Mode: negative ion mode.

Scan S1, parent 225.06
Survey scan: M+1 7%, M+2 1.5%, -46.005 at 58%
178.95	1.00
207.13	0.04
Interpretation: Tentative composition C7H13O8-. A better scan would help confirm this. Observed at 23.6 min. Energy setting: 35.

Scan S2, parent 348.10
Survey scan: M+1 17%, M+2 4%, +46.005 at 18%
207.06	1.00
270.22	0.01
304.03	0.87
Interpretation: Tentatively Ampicillin, CC1(C)SC2C(NC(=O)C(N)c3ccccc3)C(=O)N2C1C(=O)O or a related isomer (C16H19N3O4S, [M-H]-). Estimated probability 0.61. Observed at 23.6 min. Energy setting: 35.
Chance of each structure for C16H19N3O4S [M-H]-: Ampicillin, CC1(C)SC2C(NC(=O)C(N)c3ccccc3)C(=O)N2C1C(=O)O: 61% | not listed: 39%

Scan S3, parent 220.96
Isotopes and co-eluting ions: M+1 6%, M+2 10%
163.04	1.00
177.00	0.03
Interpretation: The ion is C8H5Cl2O3-. The selected precursor is its M+2 isotope peak. Observed at 23.5 min. Energy setting: 35.

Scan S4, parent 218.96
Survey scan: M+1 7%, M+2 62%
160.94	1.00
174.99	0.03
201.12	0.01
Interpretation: The ion is C8H5Cl2O3-. A better scan would help confirm this. Observed at 23.6 min. Energy setting: 35.

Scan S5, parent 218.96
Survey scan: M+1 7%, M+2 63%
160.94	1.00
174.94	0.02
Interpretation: Tentative composition C8H5Cl2O3-. A better scan would help confirm this. Observed at 23.6 min. Energy setting: 35.

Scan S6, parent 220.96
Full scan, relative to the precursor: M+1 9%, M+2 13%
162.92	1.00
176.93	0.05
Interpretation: Tentative composition C8H5Cl2O3-. The selected precursor is its M+2 isotope peak. Observed at 23.6 min. Energy setting: 35.

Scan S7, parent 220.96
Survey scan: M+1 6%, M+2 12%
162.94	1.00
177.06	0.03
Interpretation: Tentative composition C8H5Cl2O3-. The selected precursor is its M+2 isotope peak. Observed at 23.5 min. Energy setting: 35.

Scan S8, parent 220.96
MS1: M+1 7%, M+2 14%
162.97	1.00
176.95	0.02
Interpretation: Tentatively 2,4-Dichlorophenoxyacetic acid, O=C(O)COc1ccc(Cl)cc1Cl or a related isomer (C8H6Cl2O3, [M-H]-). The selected precursor is its M+2 isotope peak. Estimated probability 0.61. Observed at 23.6 min. Energy setting: 35.

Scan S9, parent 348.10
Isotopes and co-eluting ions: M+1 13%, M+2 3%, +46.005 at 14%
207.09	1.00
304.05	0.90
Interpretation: Tentatively Ampicillin, CC1(C)SC2C(NC(=O)C(N)c3ccccc3)C(=O)N2C1C(=O)O or a related isomer (C16H19N3O4S, [M-H]-). A better scan would help confirm this. Estimated probability 0.54. Observed at 23.6 min. Energy setting: 35.
Chance of each structure for C16H19N3O4S [M-H]-: Ampicillin, CC1(C)SC2C(NC(=O)C(N)c3ccccc3)C(=O)N2C1C(=O)O: 54% | Penicillin T, CC1(C)SC2C(NC(=O)Cc3ccc(N)cc3)C(=O)N2C1C(=O)O: 3% | not listed: 43%

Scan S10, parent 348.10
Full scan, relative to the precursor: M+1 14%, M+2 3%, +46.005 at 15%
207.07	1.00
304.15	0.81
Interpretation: Tentatively Ampicillin, CC1(C)SC2C(NC(=O)C(N)c3ccccc3)C(=O)N2C1C(=O)O or a related isomer (C16H19N3O4S, [M-H]-). A better scan would help confirm this. Estimated probability 0.54. Observed at 23.5 min. Energy setting: 35.
Chance of each structure for C16H19N3O4S [M-H]-: Ampicillin, CC1(C)SC2C(NC(=O)C(N)c3ccccc3)C(=O)N2C1C(=O)O: 54% | Penicillin T, CC1(C)SC2C(NC(=O)Cc3ccc(N)cc3)C(=O)N2C1C(=O)O: 3% | not listed: 43%

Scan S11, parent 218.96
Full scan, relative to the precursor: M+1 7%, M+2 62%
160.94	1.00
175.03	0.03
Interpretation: The ion is C8H5Cl2O3-. A better scan would help confirm this. Observed at 23.5 min. Energy setting: 35.

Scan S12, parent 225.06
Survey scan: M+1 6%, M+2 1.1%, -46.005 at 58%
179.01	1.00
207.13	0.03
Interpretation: Tentative composition C7H13O8-. A better scan would help confirm this. Observed at 23.6 min. Energy setting: 35.

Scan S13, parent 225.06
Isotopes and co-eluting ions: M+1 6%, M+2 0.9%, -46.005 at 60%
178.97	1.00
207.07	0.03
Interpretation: Tentative composition C7H13O8-. A better scan would help confirm this. Observed at 23.6 min. Energy setting: 35.

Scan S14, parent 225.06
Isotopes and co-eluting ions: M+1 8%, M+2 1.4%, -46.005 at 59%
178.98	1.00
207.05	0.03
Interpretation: Tentative composition C7H13O8-. A better scan would help confirm this. Observed at 23.5 min. Energy setting: 35.

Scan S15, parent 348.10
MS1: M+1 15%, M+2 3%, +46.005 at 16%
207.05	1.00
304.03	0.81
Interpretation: Tentatively Ampicillin, CC1(C)SC2C(NC(=O)C(N)c3ccccc3)C(=O)N2C1C(=O)O or a related isomer (C16H19N3O4S, [M-H]-). A better scan would help confirm this. Estimated probability 0.54. Observed at 23.6 min. Energy setting: 35.
Chance of each structure for C16H19N3O4S [M-H]-: Ampicillin, CC1(C)SC2C(NC(=O)C(N)c3ccccc3)C(=O)N2C1C(=O)O: 54% | Penicillin T, CC1(C)SC2C(NC(=O)Cc3ccc(N)cc3)C(=O)N2C1C(=O)O: 3% | not listed: 43%

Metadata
Listed for the study as a whole: Jatropha curcas, blank sample
MS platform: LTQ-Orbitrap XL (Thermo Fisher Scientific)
Run details: tissue: fruit; isolate: KDRI2022_SE15_JC0004; dev stage: stage 4; organism: Jatropha curcas
Data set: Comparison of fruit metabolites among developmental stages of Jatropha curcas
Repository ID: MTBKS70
